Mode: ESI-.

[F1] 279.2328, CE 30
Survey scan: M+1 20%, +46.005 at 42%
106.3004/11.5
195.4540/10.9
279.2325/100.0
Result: Composition C18H31O2-; not identified further. May be an in-source fragment. Observed at 12.2 min.

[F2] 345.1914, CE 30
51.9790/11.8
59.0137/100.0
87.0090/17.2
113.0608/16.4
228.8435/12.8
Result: Ion formula probably C17H29O7-. The spectrum may be mixed. Observed at 12.2 min.
Peak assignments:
59.0137 = C2H3O2-
87.0090 = C3H3O3-
113.0608 = C6H9O2-

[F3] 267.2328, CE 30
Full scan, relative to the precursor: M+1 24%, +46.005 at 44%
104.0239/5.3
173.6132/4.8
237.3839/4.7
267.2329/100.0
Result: Ion formula probably C17H31O2-. This ion alone may not settle the call. Observed at 12.2 min.

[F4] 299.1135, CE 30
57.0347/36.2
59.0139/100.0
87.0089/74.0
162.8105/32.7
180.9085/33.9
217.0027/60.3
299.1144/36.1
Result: Ion formula probably C14H19O7-. The spectrum may be mixed. Observed at 12.2 min.
Peak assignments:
57.0347 = C3H5O-
59.0139 = C2H3O2-
87.0089 = C3H3O3-
299.1144 = precursor

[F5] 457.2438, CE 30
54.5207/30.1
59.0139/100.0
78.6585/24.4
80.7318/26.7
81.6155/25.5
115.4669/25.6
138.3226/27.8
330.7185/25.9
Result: Ion formula probably C23H37O9-. A better scan would help confirm this. Some main peaks are unassigned, so the spectrum may be mixed. The spectrum may be mixed. Observed at 12.2 min.

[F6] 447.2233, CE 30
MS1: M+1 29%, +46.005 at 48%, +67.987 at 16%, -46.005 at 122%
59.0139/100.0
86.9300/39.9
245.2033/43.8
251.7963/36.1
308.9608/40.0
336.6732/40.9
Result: Composition C21H35O10-; not identified further. A better scan would help confirm this. Some main peaks are unassigned, so the spectrum may be mixed. Observed at 12.2 min.

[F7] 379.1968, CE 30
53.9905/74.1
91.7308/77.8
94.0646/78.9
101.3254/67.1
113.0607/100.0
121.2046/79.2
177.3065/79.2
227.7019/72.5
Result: Ion formula probably C17H31O9-. Some main peaks are unassigned, so the spectrum may be mixed. The spectrum may be mixed. Observed at 12.2 min.

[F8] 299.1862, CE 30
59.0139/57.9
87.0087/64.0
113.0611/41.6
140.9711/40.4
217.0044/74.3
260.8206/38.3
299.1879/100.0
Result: Ion formula probably C16H27O5-. The spectrum may be mixed. Observed at 12.2 min.
Peak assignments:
59.0139 = C2H3O2-
87.0087 = C3H3O3-
113.0611 = C6H9O2- loss of C10H18O3
299.1879 = precursor

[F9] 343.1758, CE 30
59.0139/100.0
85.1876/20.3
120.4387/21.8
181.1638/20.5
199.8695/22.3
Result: Composition C17H27O7-; not identified further. The spectrum may be mixed. Observed at 12.2 min.
Peak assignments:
59.0139 = C2H3O2-

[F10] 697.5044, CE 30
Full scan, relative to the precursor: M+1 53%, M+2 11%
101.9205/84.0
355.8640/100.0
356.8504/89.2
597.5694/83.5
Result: Likely inorganic or metal-containing ion. Observed at 12.2 min.

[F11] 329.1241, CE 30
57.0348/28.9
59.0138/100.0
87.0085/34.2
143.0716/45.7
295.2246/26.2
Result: Ion formula probably C15H21O8-. The spectrum may be mixed. Observed at 12.2 min.
Peak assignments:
57.0348 = C3H5O-
59.0138 = C2H3O2-
87.0085 = C3H3O3-
143.0716 = C7H11O3- loss of C8H10O5

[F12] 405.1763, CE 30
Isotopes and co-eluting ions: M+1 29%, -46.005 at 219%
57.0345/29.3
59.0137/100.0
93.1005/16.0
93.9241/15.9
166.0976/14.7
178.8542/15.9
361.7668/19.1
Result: Ion formula probably C18H29O10-. Observed at 12.2 min.
Peak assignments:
57.0345 = C3H5O-
59.0137 = C2H3O2-

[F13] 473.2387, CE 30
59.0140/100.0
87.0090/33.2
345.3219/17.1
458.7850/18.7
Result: Ion formula probably C23H37O10-. The spectrum may be mixed. Observed at 12.2 min.
Peak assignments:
59.0140 = C2H3O2-
87.0090 = C3H3O3-

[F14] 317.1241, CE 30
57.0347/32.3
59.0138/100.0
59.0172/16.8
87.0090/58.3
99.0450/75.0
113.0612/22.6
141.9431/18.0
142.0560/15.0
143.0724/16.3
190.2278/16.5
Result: Ion formula probably C14H21O8-. The spectrum may be mixed. Observed at 12.2 min.
Peak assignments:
57.0347 = C3H5O-
59.0138 = C2H3O2-
87.0090 = C3H3O3-
99.0450 = C5H7O2-
113.0612 = C6H9O2-

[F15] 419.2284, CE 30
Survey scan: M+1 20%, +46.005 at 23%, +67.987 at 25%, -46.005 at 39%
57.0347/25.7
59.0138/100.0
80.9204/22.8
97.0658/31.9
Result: Ion formula probably C20H35O9-. Observed at 12.2 min.
Peak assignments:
57.0347 = C3H5O-
59.0138 = C2H3O2-
97.0658 = C6H9O-

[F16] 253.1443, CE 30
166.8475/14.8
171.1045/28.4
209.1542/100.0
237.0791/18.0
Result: Likely formula C14H22O4 ([M-H]-, ion C14H21O4-). The spectrum may be mixed. Observed at 12.2 min.
Peak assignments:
209.1542 = C13H21O2- loss of CO2
Structure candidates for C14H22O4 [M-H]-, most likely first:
C=C1C(=O)OC(CCCCCCCC)C1C(=O)O: 0.26
4-methyl-2-octyl-5-oxo-2H-furan-3-carboxylic acid, CCCCCCCCC1OC(=O)C(C)=C1C(=O)O: 0.04
other: 0.70

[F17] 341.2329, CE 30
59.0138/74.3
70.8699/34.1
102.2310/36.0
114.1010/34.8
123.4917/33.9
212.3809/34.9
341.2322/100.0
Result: Composition C19H33O5-; not identified further. A better scan would help confirm this. The spectrum may be mixed. Observed at 12.2 min.

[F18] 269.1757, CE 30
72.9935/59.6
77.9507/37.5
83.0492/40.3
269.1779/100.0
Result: Ion formula probably C15H25O4-. The spectrum may be mixed. Observed at 12.2 min.

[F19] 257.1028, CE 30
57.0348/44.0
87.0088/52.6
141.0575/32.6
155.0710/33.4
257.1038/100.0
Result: Composition C12H17O6-; not identified further. The spectrum may be mixed. Observed at 12.2 min.
Peak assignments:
57.0348 = C3H5O-
87.0088 = C3H3O3- loss of C9H14O3
155.0710 = C8H11O3- loss of C4H6O3
257.1038 = precursor
Structure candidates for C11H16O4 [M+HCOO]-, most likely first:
depudecin, C=CC(O)C1OC1C=CC1OC1C(C)O: 0.26
other: 0.74

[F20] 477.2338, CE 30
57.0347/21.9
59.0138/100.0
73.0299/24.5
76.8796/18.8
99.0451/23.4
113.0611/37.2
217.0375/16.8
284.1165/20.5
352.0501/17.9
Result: Ion formula probably C22H37O11-. The spectrum may be mixed. Observed at 12.2 min.
Peak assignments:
57.0347 = C3H5O-
59.0138 = C2H3O2-
73.0299 = C3H5O2-
99.0451 = C5H7O2-
113.0611 = C6H9O2-

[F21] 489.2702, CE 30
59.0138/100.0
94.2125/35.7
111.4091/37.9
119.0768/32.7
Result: Ion formula probably C24H41O10-. A better scan would help confirm this. The spectrum may be mixed. Observed at 12.2 min.

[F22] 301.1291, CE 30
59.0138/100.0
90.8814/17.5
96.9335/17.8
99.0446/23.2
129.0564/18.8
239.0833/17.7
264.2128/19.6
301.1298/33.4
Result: Composition C14H21O7-; not identified further. A better scan would help confirm this. The spectrum may be mixed. Observed at 12.2 min.
Peak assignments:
59.0138 = C2H3O2-
99.0446 = C5H7O2-
129.0564 = C6H9O3- loss of C8H12O4
301.1298 = precursor

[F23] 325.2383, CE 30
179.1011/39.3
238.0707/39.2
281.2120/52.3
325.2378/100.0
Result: Ion formula probably C19H33O4-. The spectrum may be mixed. Observed at 12.2 min.

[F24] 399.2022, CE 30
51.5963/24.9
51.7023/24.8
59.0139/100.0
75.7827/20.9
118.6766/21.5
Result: Ion formula probably C20H31O8-. A better scan would help confirm this. The spectrum may be mixed. Observed at 12.2 min.
Peak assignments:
59.0139 = C2H3O2-

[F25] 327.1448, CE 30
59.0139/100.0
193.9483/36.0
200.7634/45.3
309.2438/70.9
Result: Ion formula probably C16H23O7-. A better scan would help confirm this. The spectrum may be mixed. Observed at 12.2 min.

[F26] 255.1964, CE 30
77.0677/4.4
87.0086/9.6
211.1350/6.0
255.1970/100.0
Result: Ion formula probably C15H27O3-. A better scan would help confirm this. The spectrum may be mixed. Observed at 12.2 min.

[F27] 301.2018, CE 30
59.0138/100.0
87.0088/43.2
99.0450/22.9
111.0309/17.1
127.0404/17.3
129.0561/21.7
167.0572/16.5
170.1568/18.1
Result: Candidate ion formulas, none certain: C16H29O5- (score 0.94, explains 71%). Under C16H29O5-: main product ions: 129.0561 C6H9O3-, 127.0404 C6H7O3-, 99.0450 C5H7O2-, 87.0088 C3H3O3-, 59.0138 C2H3O2-. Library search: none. The spectrum may be mixed. Observed at 12.2 min.

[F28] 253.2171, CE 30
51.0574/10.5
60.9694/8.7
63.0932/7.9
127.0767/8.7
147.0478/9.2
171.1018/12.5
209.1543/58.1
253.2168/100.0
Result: Ion formula probably C16H29O2-. May be an in-source fragment. The spectrum may be mixed. Observed at 12.2 min.
Peak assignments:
127.0767 = C7H11O2- loss of C9H18
209.1543 = C13H21O2- loss of C3H8
253.2168 = precursor

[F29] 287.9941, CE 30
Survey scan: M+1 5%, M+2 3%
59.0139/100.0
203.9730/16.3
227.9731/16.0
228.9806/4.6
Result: Mass differences fit C2H4O2 to 227.9731. Candidate ion formulas, none certain: C8H8N3O5P2- (score 0.61, explains 96%); C6H11NO8PS- (score 0.17, explains 91%). If right, neutral C8H9N3O5P2, [M-H]-. Under C8H8N3O5P2-: assigned ions: 227.9731 C6H4N3O3P2-, 203.9730 C4H4N3O3P2-, 59.0139 C2H3O2-. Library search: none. Observed at 12.2 min.

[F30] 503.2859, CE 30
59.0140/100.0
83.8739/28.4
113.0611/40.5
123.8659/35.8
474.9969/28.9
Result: Ion formula probably C25H43O10-. This ion alone may not settle the call. The spectrum may be mixed. Observed at 12.2 min.
Peak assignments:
59.0140 = C2H3O2-
113.0611 = C6H9O2-

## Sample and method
Mass spectrometer: Thermo Orbitrap ID-X Tribrid
Sample: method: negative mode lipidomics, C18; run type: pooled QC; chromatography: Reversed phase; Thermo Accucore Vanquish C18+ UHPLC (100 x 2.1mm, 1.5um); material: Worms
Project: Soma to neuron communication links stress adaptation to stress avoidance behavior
